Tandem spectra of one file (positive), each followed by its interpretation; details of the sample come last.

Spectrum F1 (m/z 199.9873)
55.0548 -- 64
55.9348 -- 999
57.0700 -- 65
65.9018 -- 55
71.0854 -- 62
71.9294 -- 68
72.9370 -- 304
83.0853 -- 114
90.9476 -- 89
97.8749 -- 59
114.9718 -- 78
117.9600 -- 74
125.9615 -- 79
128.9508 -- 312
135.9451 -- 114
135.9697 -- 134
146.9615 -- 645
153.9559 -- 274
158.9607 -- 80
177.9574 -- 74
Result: Likely inorganic or metal-containing ion. Retention 806 s. Energy setting: 40.

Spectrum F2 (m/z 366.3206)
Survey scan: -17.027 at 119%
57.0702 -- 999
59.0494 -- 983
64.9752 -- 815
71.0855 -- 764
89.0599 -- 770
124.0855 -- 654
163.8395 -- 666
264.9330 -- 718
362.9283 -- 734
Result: Ion C19H44NO5+, likely [M+NH4]+ of C19H40O5; structure open. Some main peaks are unassigned, so the spectrum may be mixed. Retention 824 s. Energy setting: 40.

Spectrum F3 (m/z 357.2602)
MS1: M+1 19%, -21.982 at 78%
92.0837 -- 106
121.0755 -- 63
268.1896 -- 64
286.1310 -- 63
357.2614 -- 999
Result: Ion formula C18H38NaO5+; adduct and structure open. This ion alone may not settle the call. Retention 811 s. Energy setting: 40.

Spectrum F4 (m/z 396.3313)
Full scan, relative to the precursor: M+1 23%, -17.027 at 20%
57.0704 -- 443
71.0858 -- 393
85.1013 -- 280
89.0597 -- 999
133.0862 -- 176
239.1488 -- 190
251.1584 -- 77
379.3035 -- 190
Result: [M+NH4]+ of C20H42O6; a weak lead is 2-[2-[2-[2-(2-decoxyethoxy)ethoxy]ethoxy]ethoxy]ethanol, CCCCCCCCCCOCCOCCOCCOCCOCCO or something close to it. Class: Organooxygen compounds. Retention 806 s. Energy setting: 40.
Peak formulas, by exact mass: 57.0704 C4H9+; 71.0858 C5H11+; 85.1013 C6H13+; 89.0597 C4H9O2+; 133.0862 C6H13O3+; 239.1488 C10H23O6+
Candidates for C20H42O6 [M+NH4]+, with the chance of each: 2-[2-[2-[2-(2-decoxyethoxy)ethoxy]ethoxy]ethoxy]ethanol, CCCCCCCCCCOCCOCCOCCOCCOCCO (51%); CCCCC(C)CCCCOCCOCCOCCOCCOCCO (6%); CCCCCCC(C)CCOCCOCCOCCOCCOCCO (5%); CC(C)CCCCCCCOCCOCCOCCOCCOCCO (4%); CCCCCC(C)CCCOCCOCCOCCOCCOCCO (4%); something else (30%)

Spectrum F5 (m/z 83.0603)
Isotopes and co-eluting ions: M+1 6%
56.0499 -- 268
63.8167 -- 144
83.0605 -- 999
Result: Ion formula C4H7N2+; adduct and structure open. A better scan would help confirm this. Retention 822 s. Energy setting: 40.
Peak formulas, by exact mass: 56.0499 C3H6N+ (HCN lost); 83.0605 precursor
Candidates for C4H6N2 [M+H]+, with the chance of each: Fomepizole, Cc1cn[nH]c1 (19%); 1-Methylimidazole, Cn1ccnc1 (4%); something else (77%)

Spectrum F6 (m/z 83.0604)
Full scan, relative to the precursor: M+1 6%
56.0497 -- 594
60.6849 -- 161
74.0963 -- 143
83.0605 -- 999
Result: Ion C4H7N2+, likely [M+H]+ of C4H6N2; structure open. Retention 832 s. Energy setting: 40.
Peak formulas, by exact mass: 56.0497 C3H6N+ (HCN lost); 83.0605 precursor
Candidates for C4H6N2 [M+H]+, with the chance of each: Fomepizole, Cc1cn[nH]c1 (11%); 4-methylimidazole, Cc1cnc[nH]1 (7%); something else (82%)

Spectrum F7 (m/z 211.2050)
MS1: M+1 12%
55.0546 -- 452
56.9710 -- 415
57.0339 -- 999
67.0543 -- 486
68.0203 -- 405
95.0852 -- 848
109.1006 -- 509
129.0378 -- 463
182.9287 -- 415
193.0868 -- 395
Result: Ion formula probably C14H27O+. Retention 823 s. Energy setting: 40.
Peak formulas, by exact mass: 55.0546 C4H7+; 57.0339 C3H5O+; 67.0543 C5H7+; 95.0852 C7H11+; 109.1006 C8H13+
Candidates for C14H26O [M+H]+, with the chance of each: 1-(1,2,4-trimethylcyclohex-3-en-1-yl)pentan-3-ol, CCC(O)CCC1(C)CCC(C)=CC1C (10%); 7,11-dimethyldodec-10-en-3-one, CCC(=O)CCCC(C)CCC=C(C)C (5%); 1,13-Tetradecadien-3-one, C=CCCCCCCCCCC(=O)CC (4%); something else (81%)

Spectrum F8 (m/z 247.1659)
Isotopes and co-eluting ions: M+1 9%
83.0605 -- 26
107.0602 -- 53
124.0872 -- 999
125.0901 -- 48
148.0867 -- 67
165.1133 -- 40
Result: Ion formula probably C12H19N6+. Retention 823 s. Energy setting: 40.
Peak formulas, by exact mass: 107.0602 C6H7N2+; 124.0872 C6H10N3+; 148.0867 C8H10N3+ (C4H9N3 lost); 165.1133 C8H13N4+ (C4H6N2 lost)

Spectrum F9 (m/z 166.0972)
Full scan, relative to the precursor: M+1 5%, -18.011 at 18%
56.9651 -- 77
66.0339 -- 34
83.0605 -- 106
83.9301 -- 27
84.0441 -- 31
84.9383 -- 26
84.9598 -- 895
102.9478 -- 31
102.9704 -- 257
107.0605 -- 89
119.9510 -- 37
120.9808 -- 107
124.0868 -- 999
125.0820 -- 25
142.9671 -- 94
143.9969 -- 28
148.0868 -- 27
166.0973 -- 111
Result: Ion formula probably C8H12N3O+. Some main peaks are unassigned, so the spectrum may be mixed. Retention 831 s. Energy setting: 40.

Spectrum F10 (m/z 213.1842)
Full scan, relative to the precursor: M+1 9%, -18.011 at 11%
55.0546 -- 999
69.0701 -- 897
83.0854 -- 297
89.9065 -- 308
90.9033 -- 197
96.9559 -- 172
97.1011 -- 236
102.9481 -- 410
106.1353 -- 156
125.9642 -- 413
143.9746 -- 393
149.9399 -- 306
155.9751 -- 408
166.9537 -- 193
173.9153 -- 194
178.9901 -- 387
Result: Likely inorganic or metal-containing ion. A better scan would help confirm this. Retention 834 s. Energy setting: 40.

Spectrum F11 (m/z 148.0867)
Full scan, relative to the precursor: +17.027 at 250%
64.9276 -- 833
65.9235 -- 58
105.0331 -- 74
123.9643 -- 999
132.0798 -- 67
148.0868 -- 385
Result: Ion formula C8H10N3+; adduct and structure open. This ion alone may not settle the call. Some main peaks are unassigned, so the spectrum may be mixed. Retention 819 s. Energy setting: 40.

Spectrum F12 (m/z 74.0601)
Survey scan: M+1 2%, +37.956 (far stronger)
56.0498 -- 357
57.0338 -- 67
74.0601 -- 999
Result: Ion C3H8NO+, likely [M+H]+ of C3H7NO; structure open. A better scan would help confirm this. Retention 816 s. Energy setting: 40.
Peak formulas, by exact mass: 56.0498 C3H6N+ (H2O lost); 57.0338 C3H5O+ (NH3 lost); 74.0601 precursor
Candidates for C3H7NO [M+H]+, with the chance of each: Aminoacetone, CC(=O)CN (46%); something else (54%)

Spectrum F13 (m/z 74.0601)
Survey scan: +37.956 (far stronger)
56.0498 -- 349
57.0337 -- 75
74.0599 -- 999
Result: Ion formula C3H8NO+; adduct and structure open. Retention 827 s. Energy setting: 40.
Peak formulas, by exact mass: 56.0498 C3H6N+ (H2O lost); 57.0337 C3H5O+ (NH3 lost); 74.0599 precursor
Candidates for C3H7NO [M+H]+, with the chance of each: Propanamide, CCC(N)=O (15%); N-Methylacetamide, CNC(C)=O (12%); 2-aminoprop-2-en-1-ol, C=C(N)CO (10%); Aminoacetone, CC(=O)CN (8%); Acetone oxime, CC(C)=NO (5%); something else (50%)

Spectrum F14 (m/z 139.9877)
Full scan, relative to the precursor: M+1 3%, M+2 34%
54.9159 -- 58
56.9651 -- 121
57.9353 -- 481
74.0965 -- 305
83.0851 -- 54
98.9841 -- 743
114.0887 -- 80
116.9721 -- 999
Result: Likely inorganic or metal-containing ion. Retention 824 s. Energy setting: 40.

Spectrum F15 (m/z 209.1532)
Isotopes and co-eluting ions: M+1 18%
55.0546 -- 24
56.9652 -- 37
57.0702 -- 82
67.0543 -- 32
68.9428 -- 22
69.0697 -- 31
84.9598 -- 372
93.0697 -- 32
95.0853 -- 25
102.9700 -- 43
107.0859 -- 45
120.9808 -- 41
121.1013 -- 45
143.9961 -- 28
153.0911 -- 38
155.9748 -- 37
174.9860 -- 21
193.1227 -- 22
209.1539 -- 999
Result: Ion formula C13H21O2+; adduct and structure open. Retention 833 s. Energy setting: 40.

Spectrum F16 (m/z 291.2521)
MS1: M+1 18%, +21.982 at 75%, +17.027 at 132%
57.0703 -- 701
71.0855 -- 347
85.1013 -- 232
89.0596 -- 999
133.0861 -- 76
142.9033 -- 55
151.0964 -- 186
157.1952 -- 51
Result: Likely 2-[2-(2-decoxyethoxy)ethoxy]ethanol, CCCCCCCCCCOCCOCCOCCO or a close isomer (C16H34O4, [M+H]+). Class: Organooxygen compounds. Retention 814 s. Energy setting: 40.
Peak formulas, by exact mass: 57.0703 C4H9+; 71.0855 C5H11+; 85.1013 C6H13+; 151.0964 C6H15O4+; 157.1952 C11H25+
Candidates for C16H34O4 [M+H]+, with the chance of each: 2-[2-(2-decoxyethoxy)ethoxy]ethanol, CCCCCCCCCCOCCOCCOCCO (73%); something else (27%)

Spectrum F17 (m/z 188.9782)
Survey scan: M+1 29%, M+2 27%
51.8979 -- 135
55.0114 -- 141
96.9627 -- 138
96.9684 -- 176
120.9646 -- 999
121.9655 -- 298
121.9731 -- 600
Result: Likely inorganic or metal-containing ion. Retention 824 s. Energy setting: 40.

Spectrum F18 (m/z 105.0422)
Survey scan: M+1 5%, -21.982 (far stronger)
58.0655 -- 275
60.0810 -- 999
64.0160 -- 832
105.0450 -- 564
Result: Ion formula probably C4H6N2Na+. This ion alone may not settle the call. Retention 810 s. Energy setting: 40.

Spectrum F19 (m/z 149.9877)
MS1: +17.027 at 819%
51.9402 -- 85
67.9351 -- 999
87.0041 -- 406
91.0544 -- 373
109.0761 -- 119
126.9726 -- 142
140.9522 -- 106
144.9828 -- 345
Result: Likely inorganic or metal-containing ion. Retention 829 s. Energy setting: 40.

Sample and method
Organism: Canis lupus familiaris
MS platform: Thermo Q Exactive Orbitrap
This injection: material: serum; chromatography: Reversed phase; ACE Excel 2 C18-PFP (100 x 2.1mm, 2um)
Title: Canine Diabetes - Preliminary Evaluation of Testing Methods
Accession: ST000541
